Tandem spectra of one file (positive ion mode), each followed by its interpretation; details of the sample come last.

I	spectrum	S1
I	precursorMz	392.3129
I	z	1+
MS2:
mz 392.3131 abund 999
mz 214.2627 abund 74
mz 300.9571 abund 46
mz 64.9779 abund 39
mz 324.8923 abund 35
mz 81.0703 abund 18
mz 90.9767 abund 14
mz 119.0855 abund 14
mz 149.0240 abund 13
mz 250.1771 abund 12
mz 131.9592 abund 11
Low-mass fragments fit 119.0855 C9H11+, 81.0703 C6H9+. RT = 8.2 min CE 40.

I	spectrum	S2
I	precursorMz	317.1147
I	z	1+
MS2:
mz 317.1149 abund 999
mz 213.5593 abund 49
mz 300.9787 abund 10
Composition C19H18NaO3+; not identified further. Another ion of the same compound would help confirm this. RT = 8.2 min CE 40.

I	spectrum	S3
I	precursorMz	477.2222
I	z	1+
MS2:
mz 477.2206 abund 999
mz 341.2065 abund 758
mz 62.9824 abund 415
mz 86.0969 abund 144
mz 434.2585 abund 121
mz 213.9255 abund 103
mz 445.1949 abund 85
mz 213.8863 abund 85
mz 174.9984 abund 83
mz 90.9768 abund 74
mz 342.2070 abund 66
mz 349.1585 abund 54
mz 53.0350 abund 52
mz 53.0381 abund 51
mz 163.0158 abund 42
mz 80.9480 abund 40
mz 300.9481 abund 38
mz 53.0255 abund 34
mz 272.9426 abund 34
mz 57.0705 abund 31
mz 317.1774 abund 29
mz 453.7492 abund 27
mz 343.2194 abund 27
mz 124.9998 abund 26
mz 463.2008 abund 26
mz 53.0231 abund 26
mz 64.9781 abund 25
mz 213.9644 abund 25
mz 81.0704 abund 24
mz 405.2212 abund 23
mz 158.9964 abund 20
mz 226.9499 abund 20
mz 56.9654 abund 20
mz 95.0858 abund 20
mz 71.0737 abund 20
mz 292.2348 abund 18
Low-mass fragments fit 86.0969 C5H12N+, 53.0381 C4H5+. Possible markers: 86.0969 (leucine or isoleucine immonium). The spectrum may be mixed. RT = 8.2 min CE 40.

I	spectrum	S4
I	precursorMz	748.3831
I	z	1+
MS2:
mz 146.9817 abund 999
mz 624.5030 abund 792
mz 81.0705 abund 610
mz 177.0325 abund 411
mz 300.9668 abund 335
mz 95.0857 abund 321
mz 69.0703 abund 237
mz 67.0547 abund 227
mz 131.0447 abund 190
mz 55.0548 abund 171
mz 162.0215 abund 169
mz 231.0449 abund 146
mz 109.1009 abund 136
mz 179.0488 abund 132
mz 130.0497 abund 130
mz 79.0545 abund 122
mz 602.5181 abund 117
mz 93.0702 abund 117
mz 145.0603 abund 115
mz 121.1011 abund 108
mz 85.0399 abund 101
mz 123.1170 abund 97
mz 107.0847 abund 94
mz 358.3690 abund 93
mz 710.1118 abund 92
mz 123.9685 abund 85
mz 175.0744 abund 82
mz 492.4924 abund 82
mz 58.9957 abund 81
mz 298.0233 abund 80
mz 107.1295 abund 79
Low-mass fragments fit 130.0497 C5H8NO3+, 123.1170 C9H15+, 121.1011 C9H13+, 109.1009 C8H13+, 95.0857 C7H11+, 93.0702 C7H9+, 85.0399 C3H5N2O+, 81.0705 C6H9+, 79.0545 C6H7+, 69.0703 C5H9+, 67.0547 C5H7+, 55.0548 C4H7+. RT = 8.3 min CE 40.

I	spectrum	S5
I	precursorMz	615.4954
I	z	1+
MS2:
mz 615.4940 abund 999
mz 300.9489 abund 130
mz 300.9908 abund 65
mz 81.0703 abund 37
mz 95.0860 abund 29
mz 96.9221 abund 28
Low-mass fragments fit 95.0860 C7H11+, 81.0703 C6H9+. RT = 8.3 min CE 40.

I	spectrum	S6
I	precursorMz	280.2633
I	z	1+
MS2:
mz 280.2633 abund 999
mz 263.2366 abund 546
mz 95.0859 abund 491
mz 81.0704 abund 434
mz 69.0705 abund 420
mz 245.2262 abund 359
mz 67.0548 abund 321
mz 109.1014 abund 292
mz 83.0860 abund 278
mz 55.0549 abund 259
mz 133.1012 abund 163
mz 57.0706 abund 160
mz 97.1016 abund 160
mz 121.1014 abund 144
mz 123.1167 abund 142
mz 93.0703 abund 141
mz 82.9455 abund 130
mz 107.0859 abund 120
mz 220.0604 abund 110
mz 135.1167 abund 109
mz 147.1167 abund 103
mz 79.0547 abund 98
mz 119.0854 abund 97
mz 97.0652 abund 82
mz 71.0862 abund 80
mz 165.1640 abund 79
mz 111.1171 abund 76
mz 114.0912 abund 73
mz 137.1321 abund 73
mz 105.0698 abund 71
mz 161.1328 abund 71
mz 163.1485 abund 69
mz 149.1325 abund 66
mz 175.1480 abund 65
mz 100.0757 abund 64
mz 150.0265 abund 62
Composition C18H34NO+; not identified further. Class: Fatty Acyls. (p = 1.00). RT = 8.3 min CE 40.
Peak formulas, by exact mass: 55.0549: C4H7+; 57.0706: C4H9+; 67.0548: C5H7+; 69.0705: C5H9+; 71.0862: C5H11+; 79.0547: C6H7+; 81.0704: C6H9+; 83.0860: C6H11+; 93.0703: C7H9+; 95.0859: C7H11+; 97.0652: C6H9O+; 97.1016: C7H13+; 100.0757: C5H10NO+; 105.0698: C8H9+; 107.0859: C8H11+; 109.1014: C8H13+; 111.1171: C8H15+; 114.0912: C6H12NO+; 119.0854: C9H11+; 121.1014: C9H13+; 123.1167: C9H15+; 133.1012: C10H13+; 135.1167: C10H15+; 137.1321: C10H17+; 147.1167: C11H15+; 149.1325: C11H17+; 163.1485: C12H19+; 165.1640: C12H21+; 245.2262: C18H29+ (loss of H2O + NH3); 263.2366: C18H31O+ (loss of NH3); 280.2633: precursor

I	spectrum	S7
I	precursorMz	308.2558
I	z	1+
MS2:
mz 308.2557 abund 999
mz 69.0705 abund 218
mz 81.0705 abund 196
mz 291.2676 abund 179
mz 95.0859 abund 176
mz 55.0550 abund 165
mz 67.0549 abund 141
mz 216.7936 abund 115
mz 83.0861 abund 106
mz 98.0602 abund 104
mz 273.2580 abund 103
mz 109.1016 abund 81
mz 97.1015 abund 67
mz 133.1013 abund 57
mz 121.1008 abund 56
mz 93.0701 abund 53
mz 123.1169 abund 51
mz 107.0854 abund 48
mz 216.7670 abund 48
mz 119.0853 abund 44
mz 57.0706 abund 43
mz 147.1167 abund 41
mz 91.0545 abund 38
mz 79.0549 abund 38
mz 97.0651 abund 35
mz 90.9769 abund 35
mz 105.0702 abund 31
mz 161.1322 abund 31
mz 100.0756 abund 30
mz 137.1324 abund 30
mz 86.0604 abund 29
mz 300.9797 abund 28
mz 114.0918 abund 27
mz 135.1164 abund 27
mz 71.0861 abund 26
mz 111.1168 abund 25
Low-mass fragments fit 114.0918 C6H12NO+, 111.1168 C8H15+, 107.0854 C8H11+, 105.0702 C8H9+, 98.0602 C5H8NO+, 97.1015 C7H13+, 97.0651 C6H9O+, 95.0859 C7H11+, 93.0701 C7H9+, 91.0545 C7H7+, 86.0604 C4H8NO+, 83.0861 C6H11+, 81.0705 C6H9+, 79.0549 C6H7+, 71.0861 C5H11+, 69.0705 C5H9+, 67.0549 C5H7+, 57.0706 C4H9+, 55.0550 C4H7+. Possible markers: 91.0545 (benzyl or tropylium). The spectrum may be mixed. RT = 8.3 min CE 40.

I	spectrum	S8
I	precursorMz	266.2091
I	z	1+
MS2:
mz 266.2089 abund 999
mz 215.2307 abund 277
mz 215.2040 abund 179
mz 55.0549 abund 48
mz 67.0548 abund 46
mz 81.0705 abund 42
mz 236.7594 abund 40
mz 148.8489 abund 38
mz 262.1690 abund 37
Low-mass fragments fit 55.0549 C4H7+. RT = 8.3 min CE 40.

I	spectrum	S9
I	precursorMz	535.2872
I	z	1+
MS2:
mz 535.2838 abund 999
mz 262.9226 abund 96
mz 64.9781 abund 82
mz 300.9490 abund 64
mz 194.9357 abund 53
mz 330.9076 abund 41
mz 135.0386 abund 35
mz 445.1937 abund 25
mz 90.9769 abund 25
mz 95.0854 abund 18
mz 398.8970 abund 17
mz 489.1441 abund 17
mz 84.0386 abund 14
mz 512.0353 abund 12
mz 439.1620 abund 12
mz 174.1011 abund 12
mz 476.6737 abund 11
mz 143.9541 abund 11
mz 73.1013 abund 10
Low-mass fragments fit 95.0854 C7H11+, 73.1013 C5H13+. RT = 8.3 min CE 40.

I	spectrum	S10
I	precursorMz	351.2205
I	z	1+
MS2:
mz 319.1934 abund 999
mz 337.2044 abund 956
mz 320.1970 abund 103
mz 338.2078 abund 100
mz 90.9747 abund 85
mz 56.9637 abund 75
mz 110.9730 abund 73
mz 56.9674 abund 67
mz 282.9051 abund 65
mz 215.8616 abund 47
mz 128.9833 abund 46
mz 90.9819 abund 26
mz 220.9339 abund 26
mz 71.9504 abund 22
Ranked ion formulas (unconfirmed): C17H35O5S+, score 0.21. RT = 8.3 min CE 40.

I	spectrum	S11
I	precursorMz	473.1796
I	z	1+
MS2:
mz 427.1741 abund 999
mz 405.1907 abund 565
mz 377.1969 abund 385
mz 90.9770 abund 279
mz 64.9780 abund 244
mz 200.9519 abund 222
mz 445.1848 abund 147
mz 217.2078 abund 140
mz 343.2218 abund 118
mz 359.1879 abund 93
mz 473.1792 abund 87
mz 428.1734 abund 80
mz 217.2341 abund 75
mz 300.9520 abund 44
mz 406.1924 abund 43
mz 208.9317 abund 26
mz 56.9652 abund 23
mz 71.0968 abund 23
Mass differences fit CO to 445.1848, CH2O2 to 427.1741. RT = 8.3 min CE 40.

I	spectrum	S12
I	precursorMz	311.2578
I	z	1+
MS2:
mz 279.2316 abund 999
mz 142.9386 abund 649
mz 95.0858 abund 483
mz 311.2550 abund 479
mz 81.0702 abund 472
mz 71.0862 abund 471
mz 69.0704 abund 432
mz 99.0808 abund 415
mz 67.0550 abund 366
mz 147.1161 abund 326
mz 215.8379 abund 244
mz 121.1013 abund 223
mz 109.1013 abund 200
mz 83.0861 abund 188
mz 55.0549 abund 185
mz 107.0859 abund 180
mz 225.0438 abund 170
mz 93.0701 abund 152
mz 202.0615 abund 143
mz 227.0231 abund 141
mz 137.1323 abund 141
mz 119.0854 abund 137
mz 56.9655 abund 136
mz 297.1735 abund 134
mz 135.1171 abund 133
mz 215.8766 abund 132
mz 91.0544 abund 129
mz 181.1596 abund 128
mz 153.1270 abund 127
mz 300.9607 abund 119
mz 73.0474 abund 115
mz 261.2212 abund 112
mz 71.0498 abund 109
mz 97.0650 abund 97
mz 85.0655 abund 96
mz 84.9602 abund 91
Likely the lipid FA 18:2;O methyl ester (C19H34O3, [M+H]+). (p = 0.75) The spectrum may be mixed. RT = 8.3 min CE 40.
Peak formulas, by exact mass: 55.0549: C4H7+; 67.0550: C5H7+; 69.0704: C5H9+; 71.0498: C4H7O+; 71.0862: C5H11+; 81.0702: C6H9+; 83.0861: C6H11+; 85.0655: C5H9O+; 91.0544: C7H7+; 93.0701: C7H9+; 95.0858: C7H11+; 97.0650: C6H9O+; 99.0808: C6H11O+; 107.0859: C8H11+; 109.1013: C8H13+; 119.0854: C9H11+; 121.1013: C9H13+; 135.1171: C10H15+; 137.1323: C10H17+; 153.1270: C10H17O+; 181.1596: C12H21O+; 261.2212: C18H29O+ (loss of CH6O2); 279.2316: C18H31O2+ (loss of CH4O)

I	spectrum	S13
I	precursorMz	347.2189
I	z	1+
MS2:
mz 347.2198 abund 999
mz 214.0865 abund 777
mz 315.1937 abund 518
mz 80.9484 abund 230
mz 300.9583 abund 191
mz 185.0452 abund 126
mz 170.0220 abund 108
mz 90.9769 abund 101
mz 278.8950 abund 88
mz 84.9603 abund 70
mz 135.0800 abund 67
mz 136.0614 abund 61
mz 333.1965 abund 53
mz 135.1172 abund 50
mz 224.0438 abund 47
Ion formula probably C19H32NaO4+. Another ion of the same compound would help confirm this. The spectrum may be mixed. RT = 8.3 min CE 40.

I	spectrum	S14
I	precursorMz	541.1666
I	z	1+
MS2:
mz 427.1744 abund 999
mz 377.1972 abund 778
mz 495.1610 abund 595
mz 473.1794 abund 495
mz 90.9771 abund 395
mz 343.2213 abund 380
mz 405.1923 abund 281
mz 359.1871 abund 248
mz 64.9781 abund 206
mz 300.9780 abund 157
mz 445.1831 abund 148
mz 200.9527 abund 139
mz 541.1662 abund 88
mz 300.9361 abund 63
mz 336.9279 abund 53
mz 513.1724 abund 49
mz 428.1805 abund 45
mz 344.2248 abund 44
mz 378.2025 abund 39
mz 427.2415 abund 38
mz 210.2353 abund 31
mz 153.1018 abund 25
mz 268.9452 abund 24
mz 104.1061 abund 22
Mass differences fit CH2O2 to 495.1610. Ranked ion formulas (unconfirmed): C15H35N4O13P2+, score 0.31. RT = 8.3 min CE 40.

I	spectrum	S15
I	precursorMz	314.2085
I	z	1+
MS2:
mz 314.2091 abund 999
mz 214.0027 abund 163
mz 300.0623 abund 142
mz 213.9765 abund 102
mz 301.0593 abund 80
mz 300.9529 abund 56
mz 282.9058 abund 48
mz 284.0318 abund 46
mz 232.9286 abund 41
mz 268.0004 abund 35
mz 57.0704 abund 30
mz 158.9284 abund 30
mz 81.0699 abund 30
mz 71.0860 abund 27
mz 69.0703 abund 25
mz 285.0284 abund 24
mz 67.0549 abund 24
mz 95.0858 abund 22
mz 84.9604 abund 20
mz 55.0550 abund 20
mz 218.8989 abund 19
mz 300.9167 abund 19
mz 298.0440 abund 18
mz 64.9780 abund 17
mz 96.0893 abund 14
Low-mass fragments fit 95.0858 C7H11+, 81.0699 C6H9+, 71.0860 C5H11+, 69.0703 C5H9+, 67.0549 C5H7+, 57.0704 C4H9+, 55.0550 C4H7+. RT = 8.4 min CE 40.

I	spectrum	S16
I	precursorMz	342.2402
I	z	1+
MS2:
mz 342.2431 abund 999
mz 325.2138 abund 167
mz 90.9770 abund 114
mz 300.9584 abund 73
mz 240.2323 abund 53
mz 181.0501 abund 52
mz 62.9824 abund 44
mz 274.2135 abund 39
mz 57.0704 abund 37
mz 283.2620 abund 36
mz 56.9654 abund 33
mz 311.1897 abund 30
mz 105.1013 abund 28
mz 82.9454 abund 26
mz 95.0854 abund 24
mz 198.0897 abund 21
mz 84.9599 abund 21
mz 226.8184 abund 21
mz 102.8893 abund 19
Mass differences fit NH3 to 325.2138. Low-mass fragments fit 95.0854 C7H11+, 57.0704 C4H9+. The spectrum may be mixed. RT = 8.4 min CE 40.

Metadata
Organism: Triticum aestivum
Instrument: Thermo Q Exactive HF-X Orbitrap
Method: positive polarity, C18
Strain: Zhoumai 22
Material: grain
Extract: 80% methanol
Sample: cultivar: ZM22; chromatography: Reversed phase; Thermo Hypersil GOLD C18 (100 x 2.1mm, 1.9um)
Project: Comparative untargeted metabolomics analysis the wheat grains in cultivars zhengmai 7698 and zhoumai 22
